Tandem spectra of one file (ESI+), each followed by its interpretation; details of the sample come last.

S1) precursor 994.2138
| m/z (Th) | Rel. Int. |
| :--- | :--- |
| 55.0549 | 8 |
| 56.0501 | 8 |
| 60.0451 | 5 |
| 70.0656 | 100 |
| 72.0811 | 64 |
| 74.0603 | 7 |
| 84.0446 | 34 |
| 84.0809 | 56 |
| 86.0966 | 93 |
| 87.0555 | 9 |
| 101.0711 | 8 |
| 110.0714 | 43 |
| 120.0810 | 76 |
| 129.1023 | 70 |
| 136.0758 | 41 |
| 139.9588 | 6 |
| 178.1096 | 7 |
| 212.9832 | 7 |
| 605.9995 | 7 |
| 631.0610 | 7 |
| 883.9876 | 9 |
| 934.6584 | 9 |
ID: By mass alone: 136.0758 C8H10NO+, 129.1023 C6H13N2O+, 120.0810 C8H10N+, 110.0714 C5H8N3+, 101.0711 C4H9N2O+, 87.0555 C3H7N2O+, 86.0966 C5H12N+, 84.0809 C5H10N+, 84.0446 C4H6NO+, 74.0603 C3H8NO+, 72.0811 C4H10N+, 70.0656 C4H8N+, 60.0451 C2H6NO+, 56.0501 C3H6N+, 55.0549 C4H7+. Often a marker: 136.0758 (tyrosine immonium), 120.0810 (phenylalanine immonium), 110.0714 (histidine immonium); isomers are possible. Retention 4.4 min.

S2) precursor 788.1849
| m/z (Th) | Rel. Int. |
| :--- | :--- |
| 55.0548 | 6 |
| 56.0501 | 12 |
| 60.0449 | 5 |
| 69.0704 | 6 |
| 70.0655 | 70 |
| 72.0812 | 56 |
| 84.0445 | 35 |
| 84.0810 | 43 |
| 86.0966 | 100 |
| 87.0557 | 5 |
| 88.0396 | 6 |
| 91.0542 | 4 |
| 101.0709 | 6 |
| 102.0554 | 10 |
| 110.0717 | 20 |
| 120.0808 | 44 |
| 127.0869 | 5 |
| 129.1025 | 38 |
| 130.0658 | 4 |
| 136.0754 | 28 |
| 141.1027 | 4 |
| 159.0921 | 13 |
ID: By mass alone: 159.0921 C10H11N2+, 129.1025 C6H13N2O+, 120.0808 C8H10N+, 110.0717 C5H8N3+, 102.0554 C4H8NO2+, 101.0709 C4H9N2O+, 88.0396 C3H6NO2+, 87.0557 C3H7N2O+, 86.0966 C5H12N+, 84.0810 C5H10N+, 84.0445 C4H6NO+, 72.0812 C4H10N+, 70.0655 C4H8N+, 69.0704 C5H9+, 60.0449 C2H6NO+, 56.0501 C3H6N+, 55.0548 C4H7+. Often a marker: 120.0808 (phenylalanine immonium), 110.0717 (histidine immonium), 86.0966 (leucine or isoleucine immonium); isomers are possible. Retention 4.7 min.

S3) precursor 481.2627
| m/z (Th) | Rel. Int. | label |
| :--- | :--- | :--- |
| 56.9841 | 4 |  |
| 62.0153 | 4 |  |
| 63.9272 | 4 |  |
| 67.0585 | 5 |  |
| 70.0655 | 42 | C4H8N+ |
| 72.0811 | 20 | C4H10N+ |
| 84.0444 | 5 | C4H6NO+ |
| 84.0808 | 10 | C5H10N+ |
| 86.0964 | 33 | C5H12N+ |
| 90.9763 | 5 |  |
| 110.0714 | 5 | C5H8N3+ |
| 120.0807 | 10 | C8H10N+ |
| 126.0552 | 4 | C6H8NO2+ |
| 129.1024 | 7 | C6H13N2O+ |
| 149.0672 | 5 |  |
| 159.1135 | 8 | C7H15N2O2+ |
| 179.1539 | 5 | C11H19N2+ |
| 263.7178 | 5 |  |
| 399.3043 | 5 |  |
| 481.2628 | 100 | C21H38N4NaO7+ (precursor) |
ID: Likely formula C21H38N4O7 ([M+Na]+, ion C21H38N4NaO7+). This ion alone may not settle the call. Retention 2.8 min.

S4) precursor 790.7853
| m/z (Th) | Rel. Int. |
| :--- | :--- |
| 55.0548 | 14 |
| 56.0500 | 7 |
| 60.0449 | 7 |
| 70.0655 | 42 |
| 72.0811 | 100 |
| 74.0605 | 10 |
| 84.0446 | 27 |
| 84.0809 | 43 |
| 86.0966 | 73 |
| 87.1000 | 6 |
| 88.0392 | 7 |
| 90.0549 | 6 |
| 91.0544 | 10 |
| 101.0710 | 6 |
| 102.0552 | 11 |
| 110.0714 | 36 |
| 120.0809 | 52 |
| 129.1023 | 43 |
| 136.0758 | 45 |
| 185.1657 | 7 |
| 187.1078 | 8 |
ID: By mass alone: 136.0758 C8H10NO+, 129.1023 C6H13N2O+, 120.0809 C8H10N+, 110.0714 C5H8N3+, 102.0552 C4H8NO2+, 101.0710 C4H9N2O+, 91.0544 C7H7+, 90.0549 C3H8NO2+, 88.0392 C3H6NO2+, 86.0966 C5H12N+, 84.0809 C5H10N+, 84.0446 C4H6NO+, 74.0605 C3H8NO+, 72.0811 C4H10N+, 70.0655 C4H8N+, 60.0449 C2H6NO+, 56.0500 C3H6N+, 55.0548 C4H7+. Often a marker: 136.0758 (tyrosine immonium), 120.0809 (phenylalanine immonium), 110.0714 (histidine immonium); isomers are possible. Retention 4.4 min.

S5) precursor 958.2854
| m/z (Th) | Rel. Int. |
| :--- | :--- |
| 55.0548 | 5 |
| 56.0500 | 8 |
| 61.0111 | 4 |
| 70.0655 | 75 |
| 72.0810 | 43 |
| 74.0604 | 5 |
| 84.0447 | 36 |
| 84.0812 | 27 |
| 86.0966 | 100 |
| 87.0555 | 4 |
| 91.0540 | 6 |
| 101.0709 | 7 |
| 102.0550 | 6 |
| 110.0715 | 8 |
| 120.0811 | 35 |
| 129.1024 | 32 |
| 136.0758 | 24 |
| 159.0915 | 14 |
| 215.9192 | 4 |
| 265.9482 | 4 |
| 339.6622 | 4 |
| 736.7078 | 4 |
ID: By mass alone: 159.0915 C10H11N2+, 136.0758 C8H10NO+, 129.1024 C6H13N2O+, 120.0811 C8H10N+, 110.0715 C5H8N3+, 102.0550 C4H8NO2+, 101.0709 C4H9N2O+, 91.0540 C7H7+, 86.0966 C5H12N+, 84.0812 C5H10N+, 84.0447 C4H6NO+, 72.0810 C4H10N+, 70.0655 C4H8N+, 56.0500 C3H6N+, 55.0548 C4H7+. Often a marker: 136.0758 (tyrosine immonium), 120.0811 (phenylalanine immonium), 86.0966 (leucine or isoleucine immonium); isomers are possible. Retention 5.1 min.

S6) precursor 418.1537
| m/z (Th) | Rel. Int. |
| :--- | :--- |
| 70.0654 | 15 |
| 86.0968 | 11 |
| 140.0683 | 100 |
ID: By mass alone: 86.0968 C5H12N+, 70.0654 C4H8N+. Often a marker: 70.0654 (proline immonium); isomers are possible. Retention 2.3 min.

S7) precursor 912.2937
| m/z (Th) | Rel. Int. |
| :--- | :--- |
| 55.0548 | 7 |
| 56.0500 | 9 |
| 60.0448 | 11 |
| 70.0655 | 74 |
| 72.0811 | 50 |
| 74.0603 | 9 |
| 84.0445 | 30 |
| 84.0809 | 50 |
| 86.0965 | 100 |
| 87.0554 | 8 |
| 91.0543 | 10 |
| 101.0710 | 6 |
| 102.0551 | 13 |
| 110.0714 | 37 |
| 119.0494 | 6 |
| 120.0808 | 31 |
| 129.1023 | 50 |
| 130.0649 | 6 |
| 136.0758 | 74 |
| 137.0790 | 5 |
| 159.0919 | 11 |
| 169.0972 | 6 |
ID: By mass alone: 169.0972 C8H13N2O2+, 159.0919 C10H11N2+, 136.0758 C8H10NO+, 130.0649 C9H8N+, 129.1023 C6H13N2O+, 120.0808 C8H10N+, 110.0714 C5H8N3+, 102.0551 C4H8NO2+, 101.0710 C4H9N2O+, 91.0543 C7H7+, 87.0554 C3H7N2O+, 86.0965 C5H12N+, 84.0809 C5H10N+, 84.0445 C4H6NO+, 74.0603 C3H8NO+, 72.0811 C4H10N+, 70.0655 C4H8N+, 60.0448 C2H6NO+, 56.0500 C3H6N+, 55.0548 C4H7+. Often a marker: 136.0758 (tyrosine immonium), 120.0808 (phenylalanine immonium), 110.0714 (histidine immonium); isomers are possible. Retention 4.5 min.

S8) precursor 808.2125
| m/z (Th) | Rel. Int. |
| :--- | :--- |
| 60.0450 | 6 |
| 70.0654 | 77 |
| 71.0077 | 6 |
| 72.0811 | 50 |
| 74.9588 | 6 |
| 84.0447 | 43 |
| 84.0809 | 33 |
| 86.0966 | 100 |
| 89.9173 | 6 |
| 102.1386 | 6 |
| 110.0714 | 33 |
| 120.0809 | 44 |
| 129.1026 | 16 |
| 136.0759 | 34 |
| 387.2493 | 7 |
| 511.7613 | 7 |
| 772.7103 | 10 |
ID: By mass alone: 136.0759 C8H10NO+, 129.1026 C6H13N2O+, 120.0809 C8H10N+, 110.0714 C5H8N3+, 86.0966 C5H12N+, 84.0809 C5H10N+, 84.0447 C4H6NO+, 72.0811 C4H10N+, 70.0654 C4H8N+, 60.0450 C2H6NO+. Often a marker: 136.0759 (tyrosine immonium), 120.0809 (phenylalanine immonium), 110.0714 (histidine immonium); isomers are possible. Retention 5.3 min.
